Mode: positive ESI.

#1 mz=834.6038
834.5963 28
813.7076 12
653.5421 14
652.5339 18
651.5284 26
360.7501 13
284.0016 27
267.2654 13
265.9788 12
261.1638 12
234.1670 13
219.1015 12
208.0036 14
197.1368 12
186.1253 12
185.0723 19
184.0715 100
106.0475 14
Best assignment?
The ion is C48H85NO8P+. This scan alone may not settle the call. It comes off at 591 s.

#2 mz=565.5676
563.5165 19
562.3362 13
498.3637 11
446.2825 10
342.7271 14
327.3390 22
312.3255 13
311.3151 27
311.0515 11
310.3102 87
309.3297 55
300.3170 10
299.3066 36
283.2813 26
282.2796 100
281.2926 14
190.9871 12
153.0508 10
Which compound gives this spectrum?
The ion is C36H73N2O2+. This scan alone may not settle the call. It comes off at 652 s.

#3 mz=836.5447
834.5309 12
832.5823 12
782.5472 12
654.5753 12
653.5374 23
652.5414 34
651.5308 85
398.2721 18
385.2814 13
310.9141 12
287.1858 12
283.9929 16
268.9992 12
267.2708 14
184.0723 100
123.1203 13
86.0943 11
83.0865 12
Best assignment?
Probably PS 40:6, C46H78NO10P, as [M+H]+. It comes off at 566 s.
Assigned peaks: 83.0865 C6H11+; 184.0723 C5H15NO4P+; 283.9929 C7H9O10P+•; 287.1858 C15H27O5+; 652.5414 C39H75NO4P+; 782.5472 C44H79O9P+•

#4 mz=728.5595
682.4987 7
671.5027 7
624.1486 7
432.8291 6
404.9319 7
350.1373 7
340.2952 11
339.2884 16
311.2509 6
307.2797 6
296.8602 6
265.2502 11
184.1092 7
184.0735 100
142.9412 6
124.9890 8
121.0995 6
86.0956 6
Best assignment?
Ion formula probably C41H79NO7P+. Likely class: Glycerophospholipids. It comes off at 476 s.
Assigned peaks: 86.0956 C5H12N+; 184.0735 C5H15NO4P+; 184.1092 C6H19NO3P+; 339.2884 C21H39O3+; 671.5027 C38H72O7P+ (C3H7N lost)

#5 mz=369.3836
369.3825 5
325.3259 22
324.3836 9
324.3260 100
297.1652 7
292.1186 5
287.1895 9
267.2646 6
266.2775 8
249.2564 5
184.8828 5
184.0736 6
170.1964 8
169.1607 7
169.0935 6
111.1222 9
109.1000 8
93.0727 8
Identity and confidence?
Likely formula C23H48N2O ([M+H]+, ion C23H49N2O+). Likely class: Fatty Acyls. It comes off at 486 s.
Assigned peaks: 324.3260 C21H42NO+ (C2H7N lost); 369.3825 C23H49N2O+ precursor
Possible structures for C23H48N2O [M+H]+ (probability): Stearamidopropyl dimethylamine, CCCCCCCCCCCCCCCCCC(=O)NCCCN(C)C 0.39; N-[3-(dimethylamino)propyl]-16-methylheptadecanamide, CC(C)CCCCCCCCCCCCCCC(=O)NCCCN(C)C 0.13; N-[1-(dimethylamino)propan-2-yl]octadecanamide, CCCCCCCCCCCCCCCCCC(=O)NC(C)CN(C)C 0.06; something else 0.42

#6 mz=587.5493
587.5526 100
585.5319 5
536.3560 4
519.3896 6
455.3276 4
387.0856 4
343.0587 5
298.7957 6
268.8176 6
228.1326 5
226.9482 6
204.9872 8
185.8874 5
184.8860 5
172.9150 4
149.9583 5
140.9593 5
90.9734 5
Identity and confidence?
Ion formula probably C36H72N2NaO2+. Another ion of the same compound would help confirm this. It comes off at 637 s.

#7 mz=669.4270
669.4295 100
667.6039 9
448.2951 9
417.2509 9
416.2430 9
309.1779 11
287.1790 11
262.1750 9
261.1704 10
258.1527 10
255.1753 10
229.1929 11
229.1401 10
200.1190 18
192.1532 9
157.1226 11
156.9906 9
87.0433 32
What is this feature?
By mass alone: 157.1226 C9H17O2+, 87.0433 C4H7O2+. It comes off at 584 s.

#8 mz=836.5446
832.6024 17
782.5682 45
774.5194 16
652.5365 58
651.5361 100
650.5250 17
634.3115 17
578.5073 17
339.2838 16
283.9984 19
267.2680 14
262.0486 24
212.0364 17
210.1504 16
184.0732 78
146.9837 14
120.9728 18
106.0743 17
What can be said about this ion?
Probably PS 40:6, C46H78NO10P, as [M+H]+. It comes off at 542 s.

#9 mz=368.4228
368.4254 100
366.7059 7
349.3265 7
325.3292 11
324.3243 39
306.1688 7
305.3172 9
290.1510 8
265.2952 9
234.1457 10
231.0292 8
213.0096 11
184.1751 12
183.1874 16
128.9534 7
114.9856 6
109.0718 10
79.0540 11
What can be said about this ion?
Ion formula probably C25H54N+. This scan alone may not settle the call. It comes off at 728 s.

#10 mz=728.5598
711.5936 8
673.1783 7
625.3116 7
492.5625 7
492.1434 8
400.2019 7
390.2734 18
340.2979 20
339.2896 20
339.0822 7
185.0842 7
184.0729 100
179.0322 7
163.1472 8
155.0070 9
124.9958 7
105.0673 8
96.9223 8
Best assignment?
Ion formula probably C41H79NO7P+. Likely class: Glycerophospholipids. It comes off at 473 s.
Assigned peaks: 163.1472 C12H19+; 184.0729 C5H15NO4P+; 339.2896 C21H39O3+

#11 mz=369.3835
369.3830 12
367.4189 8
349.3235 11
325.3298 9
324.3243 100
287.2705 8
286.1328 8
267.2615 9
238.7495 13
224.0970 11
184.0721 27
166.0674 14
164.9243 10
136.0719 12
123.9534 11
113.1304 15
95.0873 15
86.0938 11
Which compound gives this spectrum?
Ion formula probably C23H49N2O+. This scan alone may not settle the call. It comes off at 508 s.

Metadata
Mass spectrometer: maXis
Run type: blank
Method: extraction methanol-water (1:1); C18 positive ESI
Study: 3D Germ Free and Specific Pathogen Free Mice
